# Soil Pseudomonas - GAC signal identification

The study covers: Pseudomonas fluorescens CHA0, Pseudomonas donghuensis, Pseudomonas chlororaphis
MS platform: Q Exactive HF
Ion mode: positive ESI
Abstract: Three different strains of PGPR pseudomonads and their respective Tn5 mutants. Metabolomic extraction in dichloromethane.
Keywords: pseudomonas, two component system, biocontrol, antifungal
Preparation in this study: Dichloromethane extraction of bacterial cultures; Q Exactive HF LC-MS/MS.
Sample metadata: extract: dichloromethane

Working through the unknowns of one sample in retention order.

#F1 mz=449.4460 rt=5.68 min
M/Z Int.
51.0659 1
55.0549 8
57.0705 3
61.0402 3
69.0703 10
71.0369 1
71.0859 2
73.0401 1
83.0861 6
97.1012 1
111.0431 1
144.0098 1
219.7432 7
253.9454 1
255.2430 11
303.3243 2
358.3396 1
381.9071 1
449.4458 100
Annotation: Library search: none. No confident formula. By mass alone: 97.1012 C7H13+, 83.0861 C6H11+, 73.0401 C2H5N2O+, 71.0859 C5H11+, 69.0703 C5H9+.

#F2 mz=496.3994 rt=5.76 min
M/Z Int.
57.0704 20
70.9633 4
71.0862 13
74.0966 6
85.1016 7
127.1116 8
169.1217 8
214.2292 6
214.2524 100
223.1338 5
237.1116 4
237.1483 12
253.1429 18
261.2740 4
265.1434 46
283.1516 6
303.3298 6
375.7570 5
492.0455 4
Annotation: Best ion formula, uncertain: C29H54NO5+.
Peaks: 57.0704 = C4H9+; 71.0862 = C5H11+; 74.0966 = C4H12N+; 85.1016 = C6H13+; 127.1116 = C8H15O+; 169.1217 = C10H17O2+; 214.2524 = C14H32N+; 223.1338 = C13H19O3+; 237.1116 = C13H17O4+; 237.1483 = C14H21O3+; 253.1429 = C14H21O4+; 265.1434 = C15H21O4+

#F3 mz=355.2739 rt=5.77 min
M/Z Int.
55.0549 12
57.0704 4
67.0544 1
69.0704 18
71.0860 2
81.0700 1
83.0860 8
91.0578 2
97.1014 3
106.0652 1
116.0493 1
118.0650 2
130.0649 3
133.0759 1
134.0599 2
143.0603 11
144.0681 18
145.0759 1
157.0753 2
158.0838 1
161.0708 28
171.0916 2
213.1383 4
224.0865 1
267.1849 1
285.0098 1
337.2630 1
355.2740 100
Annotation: Best ion formula, uncertain: C23H35N2O+.
Peaks: 55.0549 = C4H7+; 57.0704 = C4H9+; 69.0704 = C5H9+; 71.0860 = C5H11+; 83.0860 = C6H11+; 97.1014 = C7H13+; 118.0650 = C8H8N+; 130.0649 = C9H8N+; 134.0599 = C8H8NO+; 143.0603 = C9H7N2+; 144.0681 = C9H8N2+•; 157.0753 = C10H9N2+; 161.0708 = C9H9N2O+; 171.0916 = C11H11N2+; 213.1383 = C14H17N2+; 355.2740 = C23H35N2O+ (precursor)

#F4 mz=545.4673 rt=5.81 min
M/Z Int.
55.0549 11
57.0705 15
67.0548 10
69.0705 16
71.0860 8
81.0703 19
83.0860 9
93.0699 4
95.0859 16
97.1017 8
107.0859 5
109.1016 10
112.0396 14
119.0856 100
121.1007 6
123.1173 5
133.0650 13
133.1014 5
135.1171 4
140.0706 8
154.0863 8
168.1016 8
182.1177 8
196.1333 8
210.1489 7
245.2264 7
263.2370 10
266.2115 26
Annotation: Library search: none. Tentative formulas, best first: C34H61N2O3+ 0.68; C32H66O4P+ 0.17. Top candidate: [M+H]+ of C34H60N2O3. Assuming C34H61N2O3+: fragment formulas: 266.2115 C16H28NO2+, 263.2370 C18H31O+, 245.2264 C18H29+, 210.1489 C12H20NO2+, 196.1333 C11H18NO2+, 182.1177 C10H16NO2+, 168.1016 C9H14NO2+, 154.0863 C8H12NO2+, 140.0706 C7H10NO2+, 135.1171 C10H15+, 133.1014 C10H13+, 133.0650 C9H9O+, 123.1173 C9H15+, 121.1007 C9H13+, 119.0856 C9H11+, 112.0396 C5H6NO2+, 109.1016 C8H13+, 107.0859 C8H11+, 97.1017 C7H13+, 95.0859 C7H11+, 93.0699 C7H9+, 83.0860 C6H11+, 81.0703 C6H9+, 71.0860 C5H11+, 69.0705 C5H9+, 67.0548 C5H7+, 57.0705 C4H9+, 55.0549 C4H7+.

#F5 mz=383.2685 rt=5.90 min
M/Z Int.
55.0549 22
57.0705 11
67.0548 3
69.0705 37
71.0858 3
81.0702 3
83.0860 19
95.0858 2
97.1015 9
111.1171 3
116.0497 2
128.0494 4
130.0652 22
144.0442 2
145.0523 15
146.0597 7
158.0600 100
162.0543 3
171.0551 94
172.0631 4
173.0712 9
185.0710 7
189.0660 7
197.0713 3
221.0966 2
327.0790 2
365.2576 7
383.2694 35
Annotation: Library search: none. No confident formula. By mass alone: 171.0551 C10H7N2O+, 146.0597 C9H8NO+, 130.0652 C9H8N+, 97.1015 C7H13+, 83.0860 C6H11+.

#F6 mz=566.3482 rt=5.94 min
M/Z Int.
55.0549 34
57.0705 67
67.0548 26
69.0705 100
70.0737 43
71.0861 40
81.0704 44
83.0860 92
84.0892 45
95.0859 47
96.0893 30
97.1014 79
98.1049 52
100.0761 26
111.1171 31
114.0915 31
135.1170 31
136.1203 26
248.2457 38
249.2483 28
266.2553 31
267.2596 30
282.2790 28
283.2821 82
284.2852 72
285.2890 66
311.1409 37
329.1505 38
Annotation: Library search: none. No confident formula. By mass alone: 135.1170 C10H15+, 114.0915 C6H12NO+, 111.1171 C8H15+, 100.0761 C5H10NO+, 97.1014 C7H13+, 95.0859 C7H11+, 83.0860 C6H11+.

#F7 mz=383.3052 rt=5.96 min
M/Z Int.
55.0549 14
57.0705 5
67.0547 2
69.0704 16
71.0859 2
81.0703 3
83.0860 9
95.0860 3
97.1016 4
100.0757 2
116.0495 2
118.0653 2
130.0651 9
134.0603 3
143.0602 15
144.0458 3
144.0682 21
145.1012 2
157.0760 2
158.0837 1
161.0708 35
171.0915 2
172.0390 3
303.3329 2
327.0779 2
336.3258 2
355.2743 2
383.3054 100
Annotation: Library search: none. No confident formula. By mass alone: 171.0915 C11H11N2+, 161.0708 C9H9N2O+, 145.1012 C11H13+, 143.0602 C9H7N2+, 130.0651 C9H8N+, 118.0653 C8H8N+, 116.0495 C8H6N+, 97.1016 C7H13+, 95.0860 C7H11+, 83.0860 C6H11+, 81.0703 C6H9+, 67.0547 C5H7+.

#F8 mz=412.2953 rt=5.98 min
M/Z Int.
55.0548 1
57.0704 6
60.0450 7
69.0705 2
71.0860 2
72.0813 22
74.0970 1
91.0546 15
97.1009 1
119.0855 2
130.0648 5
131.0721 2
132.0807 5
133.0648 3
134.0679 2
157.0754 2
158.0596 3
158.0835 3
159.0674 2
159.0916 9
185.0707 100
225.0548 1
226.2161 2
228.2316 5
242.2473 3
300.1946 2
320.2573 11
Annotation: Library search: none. Tentative formulas, best first: C25H38N3O2+ 0.39. By mass alone: 159.0916 C10H11N2+, 130.0648 C9H8N+, 91.0546 C7H7+.

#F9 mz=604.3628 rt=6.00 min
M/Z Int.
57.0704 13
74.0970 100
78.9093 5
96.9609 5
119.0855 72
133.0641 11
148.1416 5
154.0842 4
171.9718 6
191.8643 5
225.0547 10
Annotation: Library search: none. No confident formula. By mass alone: 119.0855 C9H11+, 57.0704 C4H9+.

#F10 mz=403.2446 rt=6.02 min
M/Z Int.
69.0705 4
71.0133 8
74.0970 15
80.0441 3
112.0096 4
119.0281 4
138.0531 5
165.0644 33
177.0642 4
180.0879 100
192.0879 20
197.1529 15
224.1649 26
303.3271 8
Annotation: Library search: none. No confident formula. By mass alone: 74.0970 C4H12N+, 71.0133 C3H3O2+.

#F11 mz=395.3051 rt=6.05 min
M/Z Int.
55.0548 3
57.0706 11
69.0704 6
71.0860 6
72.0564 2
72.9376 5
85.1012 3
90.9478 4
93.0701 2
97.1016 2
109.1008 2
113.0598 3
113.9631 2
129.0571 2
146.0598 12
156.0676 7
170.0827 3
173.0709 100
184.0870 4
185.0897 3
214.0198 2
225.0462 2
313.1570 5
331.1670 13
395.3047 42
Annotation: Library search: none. Tentative formulas, best first: C26H39N2O+ 0.52. Top candidate: [M+H]+ of C26H38N2O. Assuming C26H39N2O+: main product ions: 173.0709 C10H9N2O+, 146.0598 C9H8NO+, 71.0860 C5H11+, 69.0704 C5H9+, 57.0706 C4H9+.

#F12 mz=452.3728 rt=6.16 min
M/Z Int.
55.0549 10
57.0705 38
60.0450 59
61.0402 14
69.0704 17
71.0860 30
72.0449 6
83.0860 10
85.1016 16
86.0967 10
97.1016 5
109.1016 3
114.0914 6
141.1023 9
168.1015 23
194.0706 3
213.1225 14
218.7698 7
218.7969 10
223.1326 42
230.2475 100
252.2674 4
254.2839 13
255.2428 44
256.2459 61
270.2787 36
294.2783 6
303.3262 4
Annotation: Best ion formula, uncertain: C27H50NO4+.
Peaks: 55.0549 = C4H7+; 57.0705 = C4H9+; 60.0450 = C2H6NO+; 69.0704 = C5H9+; 71.0860 = C5H11+; 72.0449 = C3H6NO+; 83.0860 = C6H11+; 85.1016 = C6H13+; 86.0967 = C5H12N+; 97.1016 = C7H13+; 114.0914 = C6H12NO+; 168.1015 = C9H14NO2+; 223.1326 = C13H19O3+; 230.2475 = C14H32NO+; 254.2839 = C17H36N+; 270.2787 = C17H36NO+

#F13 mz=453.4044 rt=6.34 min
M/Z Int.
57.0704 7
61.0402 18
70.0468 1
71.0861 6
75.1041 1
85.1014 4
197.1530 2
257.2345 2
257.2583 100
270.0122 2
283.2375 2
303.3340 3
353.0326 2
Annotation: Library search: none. Tentative formulas, best first: C27H53N2O3+ 0.62. Top candidate: [M+H]+ of C27H52N2O3. Assuming C27H53N2O3+: peaks explained: 257.2583 C15H33N2O+, 71.0861 C5H11+, 57.0704 C4H9+.

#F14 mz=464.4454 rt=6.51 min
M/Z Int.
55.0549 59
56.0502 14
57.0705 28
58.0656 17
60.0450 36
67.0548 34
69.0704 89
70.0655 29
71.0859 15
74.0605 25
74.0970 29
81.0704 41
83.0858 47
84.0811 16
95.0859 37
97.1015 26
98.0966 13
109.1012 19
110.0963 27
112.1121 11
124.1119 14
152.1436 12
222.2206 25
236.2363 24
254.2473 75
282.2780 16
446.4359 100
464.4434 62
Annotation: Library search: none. No confident formula. Mass differences fit H2O to 446.4359. By mass alone: 152.1436 C10H18N+, 124.1119 C8H14N+, 112.1121 C7H14N+, 110.0963 C7H12N+, 109.1012 C8H13+, 98.0966 C6H12N+, 97.1015 C7H13+, 95.0859 C7H11+, 84.0811 C5H10N+, 83.0858 C6H11+, 81.0704 C6H9+, 74.0605 C3H8NO+, 71.0859 C5H11+, 70.0655 C4H8N+, 58.0656 C3H8N+.

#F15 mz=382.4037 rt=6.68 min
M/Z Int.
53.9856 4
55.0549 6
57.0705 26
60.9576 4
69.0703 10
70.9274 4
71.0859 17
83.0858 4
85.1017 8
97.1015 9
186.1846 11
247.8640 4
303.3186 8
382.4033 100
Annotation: Likely formula C25H51NO ([M+H]+, ion C25H52NO+).
Peaks: 55.0549 = C4H7+; 57.0705 = C4H9+; 69.0703 = C5H9+; 71.0859 = C5H11+; 83.0858 = C6H11+; 85.1017 = C6H13+; 97.1015 = C7H13+; 186.1846 = C11H24NO+; 382.4033 = C25H52NO+ (precursor)

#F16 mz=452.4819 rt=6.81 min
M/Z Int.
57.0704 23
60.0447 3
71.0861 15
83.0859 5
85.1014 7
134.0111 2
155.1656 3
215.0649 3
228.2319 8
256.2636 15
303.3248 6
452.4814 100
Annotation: Likely formula C30H61NO ([M+H]+, ion C30H62NO+).
Peaks: 57.0704 = C4H9+; 60.0447 = C2H6NO+; 71.0861 = C5H11+; 83.0859 = C6H11+; 85.1014 = C6H13+; 228.2319 = C14H30NO+; 256.2636 = C16H34NO+; 452.4814 = C30H62NO+ (precursor)
Possible structures for C30H61NO [M+H]+ (probability): N,N-di(tetradecyl)acetamide, CCCCCCCCCCCCCCN(CCCCCCCCCCCCCC)C(C)=O: 0.07; N-pentadecyl-N-tetradecylformamide, CCCCCCCCCCCCCCCN(C=O)CCCCCCCCCCCCCC: 0.04; N-tetradecylhexadecanamide, CCCCCCCCCCCCCCCC(=O)NCCCCCCCCCCCCCC: 0.04; not listed: 0.85

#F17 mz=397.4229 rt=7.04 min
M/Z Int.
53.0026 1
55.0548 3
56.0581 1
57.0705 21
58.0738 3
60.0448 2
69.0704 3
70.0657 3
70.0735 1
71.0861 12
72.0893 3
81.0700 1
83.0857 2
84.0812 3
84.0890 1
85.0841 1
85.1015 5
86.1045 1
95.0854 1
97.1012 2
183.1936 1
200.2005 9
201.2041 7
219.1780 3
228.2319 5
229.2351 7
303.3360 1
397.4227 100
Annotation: Best ion formula, uncertain: C26H54NO+. The selected precursor is its M+1 isotope peak.

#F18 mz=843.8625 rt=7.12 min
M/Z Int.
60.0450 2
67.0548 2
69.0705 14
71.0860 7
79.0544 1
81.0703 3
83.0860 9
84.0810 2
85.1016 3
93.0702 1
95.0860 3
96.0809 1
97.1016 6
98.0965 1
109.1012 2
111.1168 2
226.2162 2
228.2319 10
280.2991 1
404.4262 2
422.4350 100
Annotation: Possibly a dimer of the ion at 422.4350. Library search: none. No confident formula. By mass alone: 97.1016 C7H13+, 83.0860 C6H11+, 71.0860 C5H11+.

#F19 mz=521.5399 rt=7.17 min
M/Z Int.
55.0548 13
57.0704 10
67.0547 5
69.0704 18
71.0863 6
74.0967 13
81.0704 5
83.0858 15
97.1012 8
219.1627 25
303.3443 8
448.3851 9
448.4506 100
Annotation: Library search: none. Tentative formulas, best first: C34H69N2O+ 0.68. Top candidate: [M+H]+ of C34H68N2O. Assuming C34H69N2O+: main product ions: 448.4506 C30H58NO+, 97.1012 C7H13+, 83.0858 C6H11+, 81.0704 C6H9+, 74.0967 C4H12N+, 71.0863 C5H11+, 69.0704 C5H9+, 67.0547 C5H7+, 57.0704 C4H9+, 55.0548 C4H7+.
